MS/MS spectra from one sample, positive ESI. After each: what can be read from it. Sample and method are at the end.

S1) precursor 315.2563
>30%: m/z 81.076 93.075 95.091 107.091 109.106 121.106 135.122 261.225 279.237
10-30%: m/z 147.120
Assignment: Ion C18H35O4+, likely [M+H]+ of C18H34O4; structure open. Much of the strong signal is not assigned to this ion. Retention time: 5.7 min.

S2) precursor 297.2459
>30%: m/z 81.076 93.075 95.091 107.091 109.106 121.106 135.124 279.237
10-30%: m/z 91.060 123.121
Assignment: Ion formula probably C18H33O3+. Much of the strong signal is not assigned to this ion. Retention time: 5.7 min.

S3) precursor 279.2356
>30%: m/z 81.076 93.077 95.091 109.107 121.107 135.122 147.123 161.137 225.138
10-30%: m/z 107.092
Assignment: The ion is C18H31O2+. Much of the strong signal is not assigned to this ion. Retention time: 5.7 min.

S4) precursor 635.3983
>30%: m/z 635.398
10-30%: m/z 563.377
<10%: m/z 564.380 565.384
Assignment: Ion C30H60NaO12+, likely [M+Na]+ of C30H60O12; structure open. Another ion of the same compound would help confirm this. Estimated probability 0.77. Retention time: 5.8 min.

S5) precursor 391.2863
>30%: m/z 145.106 309.261 [C23H33+] 355.265 [C24H35O2+]
10-30%: m/z 147.122 149.137 199.151 [C15H19+] 201.167 215.183 [C16H23+] 310.264 337.256 [C24H33O+]
Assignment: Ion C24H39O4+, likely [M+H]+ of C24H38O4; structure open. Likely class: Steroids and steroid derivatives. This scan alone may not settle the call. Estimated probability 0.87. Retention time: 5.8 min.

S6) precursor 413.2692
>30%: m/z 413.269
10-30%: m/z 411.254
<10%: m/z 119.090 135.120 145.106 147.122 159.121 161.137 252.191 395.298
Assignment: Ion formula probably C26H37O4+. Retention time: 5.8 min.

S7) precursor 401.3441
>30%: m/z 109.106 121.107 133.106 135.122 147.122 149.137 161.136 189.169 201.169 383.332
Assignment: The ion is C27H45O2+. Much of the strong signal is not assigned to this ion. Retention time: 5.8 min.

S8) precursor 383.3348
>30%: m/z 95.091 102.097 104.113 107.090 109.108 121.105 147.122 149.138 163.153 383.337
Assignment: The ion is C27H43O+. Much of the strong signal is not assigned to this ion. Retention time: 5.9 min.

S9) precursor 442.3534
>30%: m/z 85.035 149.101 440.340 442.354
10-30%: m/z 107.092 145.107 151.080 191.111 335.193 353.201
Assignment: Ion formula probably C25H48NO5+. This scan alone may not settle the call. Much of the strong signal is not assigned to this ion. Retention time: 5.9 min.

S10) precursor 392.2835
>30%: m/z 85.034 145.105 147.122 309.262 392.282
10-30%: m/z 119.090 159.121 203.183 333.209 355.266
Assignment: Ion formula probably C23H38NO4+. This scan alone may not settle the call. Much of the strong signal is not assigned to this ion. Retention time: 6.0 min.

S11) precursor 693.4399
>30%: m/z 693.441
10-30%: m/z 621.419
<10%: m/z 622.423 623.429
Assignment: Ion C33H66NaO13+, likely [M+Na]+ of C33H66O13; structure open. Another ion of the same compound would help confirm this. Estimated probability 0.83. Retention time: 6.0 min.

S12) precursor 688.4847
>30%: m/z 131.075 621.420 [C32H61O11+]
10-30%: m/z 103.080 117.097
<10%: m/z 132.078 175.136 189.117 247.157 [C12H23O5+] 622.423 688.486 [precursor]
Assignment: Ion formula probably C33H70NO13+. This scan alone may not settle the call. Estimated probability 0.82. Retention time: 6.0 min.

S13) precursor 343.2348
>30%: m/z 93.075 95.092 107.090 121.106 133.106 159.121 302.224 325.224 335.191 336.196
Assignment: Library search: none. No confident formula. Neutral losses: H2O to 325.224. Retention time: 6.2 min.

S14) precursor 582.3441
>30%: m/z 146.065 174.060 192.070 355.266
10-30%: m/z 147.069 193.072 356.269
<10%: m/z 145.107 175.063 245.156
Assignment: The ion is C34H48NO7+. This scan alone may not settle the call. Retention time: 6.2 min.

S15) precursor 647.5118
>30%: m/z 279.235 [C18H31O2+]
10-30%: m/z 261.225 [C18H29O+] 280.237 297.246 [C18H33O3+]
<10%: m/z 95.091 109.106 123.122 137.137 243.213 [C18H27+] 298.251
Assignment: Ion formula probably C36H71O9+. Estimated probability 0.57. Retention time: 6.2 min.

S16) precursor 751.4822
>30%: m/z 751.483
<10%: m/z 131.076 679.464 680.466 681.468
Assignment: Ion formula probably C36H72NaO14+. Another ion of the same compound would help confirm this. Estimated probability 0.69. Retention time: 6.3 min.

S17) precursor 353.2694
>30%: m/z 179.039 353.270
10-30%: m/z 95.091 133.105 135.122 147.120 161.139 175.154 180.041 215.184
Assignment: Ion formula probably C21H37O4+. This scan alone may not settle the call. Much of the strong signal is not assigned to this ion. Retention time: 6.4 min.

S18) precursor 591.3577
>30%: m/z 188.148 222.132 335.215 [C22H27N2O+] 363.210 [C23H27N2O2+]
10-30%: m/z 223.134 336.219 364.212
<10%: m/z 116.076 476.293 [C29H38N3O3+] 589.828
Assignment: Ion formula probably C34H47N4O5+. Estimated probability 0.63. Retention time: 6.4 min.

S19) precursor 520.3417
>30%: m/z 184.077 [C12H10NO+]
10-30%: m/z 104.112 449.259 520.340 [precursor]
<10%: m/z 86.102 125.005 185.082 431.249 467.271 517.355
Assignment: Ion C26H51NO7P+, likely [M+H]+ of C26H50NO7P; structure open. Likely class: Glycerophospholipids. Estimated probability 0.94. Retention time: 6.4 min.

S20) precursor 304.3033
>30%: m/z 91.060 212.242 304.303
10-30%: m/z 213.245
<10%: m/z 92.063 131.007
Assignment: Ion formula probably C21H38N+. This scan alone may not settle the call. Much of the strong signal is not assigned to this ion. Retention time: 6.4 min.

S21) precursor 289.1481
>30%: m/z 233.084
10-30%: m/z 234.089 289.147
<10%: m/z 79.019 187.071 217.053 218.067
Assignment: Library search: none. Tentative formulas, best first: C14H25O4S+ 0.21. Neutral losses: C4H8 to 233.084. Retention time: 6.5 min.

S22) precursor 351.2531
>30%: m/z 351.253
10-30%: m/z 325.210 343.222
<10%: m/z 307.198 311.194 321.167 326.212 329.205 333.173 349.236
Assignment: Ion formula probably C19H36NaO4+. Another ion of the same compound would help confirm this. Retention time: 6.5 min.

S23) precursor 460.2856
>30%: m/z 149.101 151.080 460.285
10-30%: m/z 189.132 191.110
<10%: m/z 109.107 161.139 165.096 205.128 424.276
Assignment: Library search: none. No confident formula. Low-mass fragments fit 161.139 C6H17N4O+. Retention time: 6.6 min.

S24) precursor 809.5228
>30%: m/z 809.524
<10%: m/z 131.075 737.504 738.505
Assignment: Ion formula probably C39H78NaO15+. Another ion of the same compound would help confirm this. Estimated probability 0.70. Retention time: 6.6 min.

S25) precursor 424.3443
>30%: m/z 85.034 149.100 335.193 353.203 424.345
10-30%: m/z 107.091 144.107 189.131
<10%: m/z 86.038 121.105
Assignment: Ion formula probably C25H46NO4+. This scan alone may not settle the call. Much of the strong signal is not assigned to this ion. Retention time: 6.7 min.

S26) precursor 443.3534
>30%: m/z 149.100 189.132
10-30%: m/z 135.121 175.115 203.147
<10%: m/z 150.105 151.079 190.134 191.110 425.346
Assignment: The ion is C29H47O3+. This scan alone may not settle the call. Much of the strong signal is not assigned to this ion. Retention time: 6.7 min.

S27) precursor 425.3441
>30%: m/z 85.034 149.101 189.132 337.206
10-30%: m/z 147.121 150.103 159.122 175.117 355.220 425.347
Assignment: Ion formula probably C29H45O2+. Much of the strong signal is not assigned to this ion. Retention time: 6.7 min.

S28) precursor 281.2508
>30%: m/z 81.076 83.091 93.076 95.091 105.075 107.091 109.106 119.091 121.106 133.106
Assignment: The ion is C18H33O2+. Much of the strong signal is not assigned to this ion. Retention time: 6.7 min.

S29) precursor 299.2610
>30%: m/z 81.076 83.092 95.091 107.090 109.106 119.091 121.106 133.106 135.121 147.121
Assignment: The ion is C18H35O3+. This scan alone may not settle the call. Much of the strong signal is not assigned to this ion. Retention time: 6.8 min.

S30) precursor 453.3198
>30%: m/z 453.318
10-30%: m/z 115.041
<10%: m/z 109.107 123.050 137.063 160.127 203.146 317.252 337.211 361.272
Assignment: The ion is C24H46NaO6+. This scan alone may not settle the call. Retention time: 6.9 min.

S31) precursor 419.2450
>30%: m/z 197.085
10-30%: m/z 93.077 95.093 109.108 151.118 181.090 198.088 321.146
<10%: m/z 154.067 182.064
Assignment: Ion formula probably C24H35O6+. This scan alone may not settle the call. Much of the strong signal is not assigned to this ion. Retention time: 6.9 min.

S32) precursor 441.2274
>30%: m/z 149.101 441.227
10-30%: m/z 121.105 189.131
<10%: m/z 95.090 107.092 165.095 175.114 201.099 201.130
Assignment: The ion is C24H34NaO6+. This scan alone may not settle the call. Retention time: 7.0 min.

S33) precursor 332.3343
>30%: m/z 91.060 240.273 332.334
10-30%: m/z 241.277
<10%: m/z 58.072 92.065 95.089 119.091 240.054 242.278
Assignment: The ion is C23H42N+. This scan alone may not settle the call. Much of the strong signal is not assigned to this ion. Retention time: 7.0 min.

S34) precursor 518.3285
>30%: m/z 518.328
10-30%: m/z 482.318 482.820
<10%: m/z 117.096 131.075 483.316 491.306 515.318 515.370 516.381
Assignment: Ion formula probably C26H49NO7P+. This scan alone may not settle the call. Retention time: 7.0 min.

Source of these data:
Organism: Mus musculus
MS platform: impact
Health: Chagas disease (infected)
Material: feces
Treatment: Trypanosoma cruzi infection (CL+Luc)
Method: LC-MS C18 positive ESI, maXis Impact
Infection phase: post
Time: day 7 post-infection
Latitude and longitude as deposited: 32.84 N, 117.26 W
Extract: 50% methanol
